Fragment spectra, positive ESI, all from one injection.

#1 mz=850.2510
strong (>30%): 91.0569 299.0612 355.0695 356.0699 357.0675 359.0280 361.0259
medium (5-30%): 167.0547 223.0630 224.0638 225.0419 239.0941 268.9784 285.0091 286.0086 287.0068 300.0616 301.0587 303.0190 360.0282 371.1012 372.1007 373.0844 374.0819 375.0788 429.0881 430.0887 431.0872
Reads as siloxane background ion. RT = 21.4 min

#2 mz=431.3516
strong (>30%): 167.0701 [C9H11O3+]
medium (5-30%): 57.0699 [C4H9+] 69.0700 [C5H9+] 71.0854 [C5H11+] 73.0467 83.0854 [C6H11+] 85.1011 [C6H13+] 95.0852 [C7H11+] 111.1169 [C8H15+] 123.1164 [C9H15+] 151.0752 [C9H11O2+] 165.0910 [C10H13O2+] 177.0908 [C11H13O2+] 179.0701 [C10H11O3+] 193.0856 [C11H13O3+] 203.1075 207.1018 [C12H15O3+] 217.1223 [C14H17O2+] 221.1166 [C13H17O3+] 431.3509 [precursor]
weak (<5%): 97.1012 [C7H13+] 109.1014 [C8H13+] 139.1115 [C9H15O+] 181.0863 [C10H13O3+] 189.0911 [C12H13O2+] 235.1325 [C14H19O3+] 277.1765 367.1715
Ion C28H47O3+, likely [M+H]+ of C28H46O3; structure open. Likely class: Prenol lipids. RT = 21.4 min.
Possible structures for C28H46O3 [M+H]+ (probability): 0.25 CC(=CCC1=C(O)C(C)=C(C)C(=O)C1=O)CCCC(C)CCCC(C)CCCC(C)C | 0.19 CC1=C(C)C2=C(CCC(C)(CCCC(C)CCCC(C)CCCC(C)C)O2)C(=O)C1=O | 0.03 2-hexadecyl-2,7,8-trimethyl-3,4-dihydrochromene-5,6-dione, CCCCCCCCCCCCCCCCC1(C)CCC2=C(O1)C(C)=C(C)C(=O)C2=O | 0.53 something else

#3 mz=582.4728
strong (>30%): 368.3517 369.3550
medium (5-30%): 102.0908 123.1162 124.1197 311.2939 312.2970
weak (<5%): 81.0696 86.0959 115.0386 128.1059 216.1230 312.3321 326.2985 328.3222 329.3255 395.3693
The ion is C34H64NO6+. This scan alone may not settle the call. RT = 21.3 min

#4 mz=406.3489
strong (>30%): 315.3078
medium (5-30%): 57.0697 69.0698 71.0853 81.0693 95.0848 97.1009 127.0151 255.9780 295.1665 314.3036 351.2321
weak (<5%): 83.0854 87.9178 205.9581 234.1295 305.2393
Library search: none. Candidate ion formulas, none certain: C26H48NS+ (54% of fragment height). Fragments with one fitting formula: 97.1009 C7H13+, 95.0848 C7H11+, 81.0693 C6H9+, 71.0853 C5H11+, 69.0698 C5H9+, 57.0697 C4H9+. RT = 21.4 min

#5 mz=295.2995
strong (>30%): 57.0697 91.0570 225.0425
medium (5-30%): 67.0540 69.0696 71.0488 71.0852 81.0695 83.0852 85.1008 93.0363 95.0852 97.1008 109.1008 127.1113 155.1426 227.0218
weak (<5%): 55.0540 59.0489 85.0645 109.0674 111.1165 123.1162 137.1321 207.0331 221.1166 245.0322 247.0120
Ion C20H39O+, likely [M+H]+ of C20H38O; structure open. Much of the strong signal is not assigned to this ion. RT = 21.4 min

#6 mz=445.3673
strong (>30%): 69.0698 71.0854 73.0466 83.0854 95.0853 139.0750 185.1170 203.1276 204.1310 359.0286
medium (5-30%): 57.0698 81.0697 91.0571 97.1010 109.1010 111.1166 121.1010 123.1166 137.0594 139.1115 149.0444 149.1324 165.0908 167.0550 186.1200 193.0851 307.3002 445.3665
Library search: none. No confident formula. Fragments with one fitting formula: 165.0908 C10H13O2+, 149.1324 C11H17+, 149.0444 C5H9O5+, 139.1115 C9H15O+, 139.0750 C8H11O2+, 137.0594 C8H9O2+, 123.1166 C9H15+, 121.1010 C9H13+, 111.1166 C8H15+, 109.1010 C8H13+, 97.1010 C7H13+, 95.0853 C7H11+, 83.0854 C6H11+, 81.0697 C6H9+, 71.0854 C5H11+, 69.0698 C5H9+, 57.0698 C4H9+. RT = 21.4 min

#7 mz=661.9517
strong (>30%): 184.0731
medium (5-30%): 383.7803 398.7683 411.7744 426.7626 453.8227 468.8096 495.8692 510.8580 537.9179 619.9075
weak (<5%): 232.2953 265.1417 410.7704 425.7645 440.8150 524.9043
Reads as inorganic or metal-containing ion. RT = 21.4 min

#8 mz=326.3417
strong (>30%): 326.3411 [precursor]
medium (5-30%): 57.0698 [C4H9+] 59.0490 [C3H7O+] 69.0695 [C5H9+] 71.0855 [C5H11+] 88.0753 [C4H10NO+] 102.0906 [C5H12NO+] 121.0639
weak (<5%): 83.0856 [C6H11+] 85.1009 [C6H13+] 95.0856 [C7H11+]
[M+H]+ of C21H43NO; a weak lead is henicosanamide, CCCCCCCCCCCCCCCCCCCCC(N)=O or something close to it. Likely class: Fatty Acyls. RT = 21.4 min.
Possible structures for C21H43NO [M+H]+ (probability): 0.51 henicosanamide, CCCCCCCCCCCCCCCCCCCCC(N)=O | 0.49 something else

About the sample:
Source: Homo sapiens
Acquired on: Orbitrap Eclipse
Sample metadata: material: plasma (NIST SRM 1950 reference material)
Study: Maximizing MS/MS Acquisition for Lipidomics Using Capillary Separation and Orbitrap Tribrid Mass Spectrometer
